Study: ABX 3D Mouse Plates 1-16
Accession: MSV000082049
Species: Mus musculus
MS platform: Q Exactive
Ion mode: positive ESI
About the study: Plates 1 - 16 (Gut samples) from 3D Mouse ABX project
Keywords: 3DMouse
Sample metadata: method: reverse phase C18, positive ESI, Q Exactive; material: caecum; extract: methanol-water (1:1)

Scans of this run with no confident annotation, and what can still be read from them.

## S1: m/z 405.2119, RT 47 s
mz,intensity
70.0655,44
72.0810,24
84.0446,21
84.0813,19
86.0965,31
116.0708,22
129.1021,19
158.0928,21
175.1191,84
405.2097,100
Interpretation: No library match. Tentative formulas, best first: C20H29N4O5+ (score 0.23, explains 100%). Low-mass fragments fit 158.0928 C6H12N3O2+, 116.0708 C5H10NO2+, 86.0965 C5H12N+, 84.0813 C5H10N+, 84.0446 C4H6NO+, 72.0810 C4H10N+, 70.0655 C4H8N+. Commonly read as 86.0965 (leucine or isoleucine immonium), 84.0813 (lysine or pipecolate immonium), 84.0446 (glutamate or glutamine fragment), though other structures fit.

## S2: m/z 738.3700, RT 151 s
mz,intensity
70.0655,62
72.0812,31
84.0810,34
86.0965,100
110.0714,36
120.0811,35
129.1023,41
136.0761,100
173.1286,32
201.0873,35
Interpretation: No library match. No confident formula. Low-mass fragments fit 173.1286 C8H17N2O2+, 136.0761 C8H10NO+, 120.0811 C8H10N+, 110.0714 C5H8N3+, 86.0965 C5H12N+, 84.0810 C5H10N+, 72.0812 C4H10N+, 70.0655 C4H8N+. Commonly read as 136.0761 (tyrosine immonium), 120.0811 (phenylalanine immonium), 110.0714 (histidine immonium), though other structures fit.

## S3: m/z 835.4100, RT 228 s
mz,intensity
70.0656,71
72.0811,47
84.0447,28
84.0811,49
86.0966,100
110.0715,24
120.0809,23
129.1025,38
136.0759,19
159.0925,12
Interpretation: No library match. No confident formula. Low-mass fragments fit 159.0925 C10H11N2+, 136.0759 C8H10NO+, 120.0809 C8H10N+, 110.0715 C5H8N3+, 86.0966 C5H12N+, 84.0811 C5H10N+, 84.0447 C4H6NO+, 72.0811 C4H10N+, 70.0656 C4H8N+. Commonly read as 136.0759 (tyrosine immonium), 120.0809 (phenylalanine immonium), 110.0715 (histidine immonium), though other structures fit.

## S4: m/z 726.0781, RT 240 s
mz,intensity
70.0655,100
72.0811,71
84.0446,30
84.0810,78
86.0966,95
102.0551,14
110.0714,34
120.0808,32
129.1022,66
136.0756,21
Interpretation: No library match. No confident formula. Low-mass fragments fit 120.0808 C8H10N+, 110.0714 C5H8N3+, 102.0551 C4H8NO2+, 86.0966 C5H12N+, 84.0810 C5H10N+, 84.0446 C4H6NO+, 72.0811 C4H10N+, 70.0655 C4H8N+. Commonly read as 120.0808 (phenylalanine immonium), 110.0714 (histidine immonium), 86.0966 (leucine or isoleucine immonium), though other structures fit.

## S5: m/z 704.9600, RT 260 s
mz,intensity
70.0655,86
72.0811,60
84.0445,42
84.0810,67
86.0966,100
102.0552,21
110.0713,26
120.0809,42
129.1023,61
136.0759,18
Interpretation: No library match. No confident formula. Low-mass fragments fit 136.0759 C8H10NO+, 120.0809 C8H10N+, 110.0713 C5H8N3+, 102.0552 C4H8NO2+, 86.0966 C5H12N+, 84.0810 C5H10N+, 84.0445 C4H6NO+, 72.0811 C4H10N+, 70.0655 C4H8N+. Commonly read as 136.0759 (tyrosine immonium), 120.0809 (phenylalanine immonium), 110.0713 (histidine immonium), though other structures fit.

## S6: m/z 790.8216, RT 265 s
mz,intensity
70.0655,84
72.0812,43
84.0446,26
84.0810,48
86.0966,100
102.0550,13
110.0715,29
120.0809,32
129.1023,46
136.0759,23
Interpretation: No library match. No confident formula. Low-mass fragments fit 136.0759 C8H10NO+, 120.0809 C8H10N+, 110.0715 C5H8N3+, 102.0550 C4H8NO2+, 86.0966 C5H12N+, 84.0810 C5H10N+, 84.0446 C4H6NO+, 72.0812 C4H10N+, 70.0655 C4H8N+. Commonly read as 136.0759 (tyrosine immonium), 120.0809 (phenylalanine immonium), 110.0715 (histidine immonium), though other structures fit.

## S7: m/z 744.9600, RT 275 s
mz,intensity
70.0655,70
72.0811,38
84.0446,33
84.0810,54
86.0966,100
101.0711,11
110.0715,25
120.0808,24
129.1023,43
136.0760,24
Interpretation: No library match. No confident formula. Low-mass fragments fit 136.0760 C8H10NO+, 120.0808 C8H10N+, 110.0715 C5H8N3+, 101.0711 C4H9N2O+, 86.0966 C5H12N+, 84.0810 C5H10N+, 84.0446 C4H6NO+, 72.0811 C4H10N+, 70.0655 C4H8N+. Commonly read as 136.0760 (tyrosine immonium), 120.0808 (phenylalanine immonium), 110.0715 (histidine immonium), though other structures fit.

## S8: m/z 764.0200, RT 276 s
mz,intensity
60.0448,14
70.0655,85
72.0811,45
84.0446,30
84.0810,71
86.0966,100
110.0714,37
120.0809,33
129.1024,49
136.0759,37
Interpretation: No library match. No confident formula. Low-mass fragments fit 136.0759 C8H10NO+, 120.0809 C8H10N+, 110.0714 C5H8N3+, 86.0966 C5H12N+, 84.0810 C5H10N+, 84.0446 C4H6NO+, 72.0811 C4H10N+, 70.0655 C4H8N+, 60.0448 C2H6NO+. Commonly read as 136.0759 (tyrosine immonium), 120.0809 (phenylalanine immonium), 110.0714 (histidine immonium), though other structures fit.

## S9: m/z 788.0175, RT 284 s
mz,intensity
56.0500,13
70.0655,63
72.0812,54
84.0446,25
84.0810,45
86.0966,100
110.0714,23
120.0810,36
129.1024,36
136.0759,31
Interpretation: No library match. No confident formula. Low-mass fragments fit 136.0759 C8H10NO+, 120.0810 C8H10N+, 110.0714 C5H8N3+, 86.0966 C5H12N+, 84.0810 C5H10N+, 84.0446 C4H6NO+, 72.0812 C4H10N+, 70.0655 C4H8N+, 56.0500 C3H6N+. Commonly read as 136.0759 (tyrosine immonium), 120.0810 (phenylalanine immonium), 110.0714 (histidine immonium), though other structures fit.

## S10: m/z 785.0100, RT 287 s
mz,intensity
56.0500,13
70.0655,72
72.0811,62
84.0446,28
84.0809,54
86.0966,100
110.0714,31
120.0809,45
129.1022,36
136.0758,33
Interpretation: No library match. No confident formula. Low-mass fragments fit 136.0758 C8H10NO+, 120.0809 C8H10N+, 110.0714 C5H8N3+, 86.0966 C5H12N+, 84.0809 C5H10N+, 84.0446 C4H6NO+, 72.0811 C4H10N+, 70.0655 C4H8N+, 56.0500 C3H6N+. Commonly read as 136.0758 (tyrosine immonium), 120.0809 (phenylalanine immonium), 110.0714 (histidine immonium), though other structures fit.

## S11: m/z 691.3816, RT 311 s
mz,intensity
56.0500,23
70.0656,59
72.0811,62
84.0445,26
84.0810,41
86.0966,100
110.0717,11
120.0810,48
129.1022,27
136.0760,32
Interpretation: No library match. No confident formula. Low-mass fragments fit 136.0760 C8H10NO+, 120.0810 C8H10N+, 86.0966 C5H12N+, 84.0810 C5H10N+, 84.0445 C4H6NO+, 72.0811 C4H10N+, 70.0656 C4H8N+, 56.0500 C3H6N+. Commonly read as 136.0760 (tyrosine immonium), 120.0810 (phenylalanine immonium), 86.0966 (leucine or isoleucine immonium), though other structures fit.

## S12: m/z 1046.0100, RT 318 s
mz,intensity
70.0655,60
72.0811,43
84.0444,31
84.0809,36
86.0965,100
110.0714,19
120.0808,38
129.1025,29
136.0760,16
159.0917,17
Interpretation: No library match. No confident formula. Low-mass fragments fit 159.0917 C10H11N2+, 136.0760 C8H10NO+, 120.0808 C8H10N+, 110.0714 C5H8N3+, 86.0965 C5H12N+, 84.0809 C5H10N+, 84.0444 C4H6NO+, 72.0811 C4H10N+, 70.0655 C4H8N+. Commonly read as 159.0917 (tryptophan immonium), 136.0760 (tyrosine immonium), 120.0808 (phenylalanine immonium), though other structures fit.
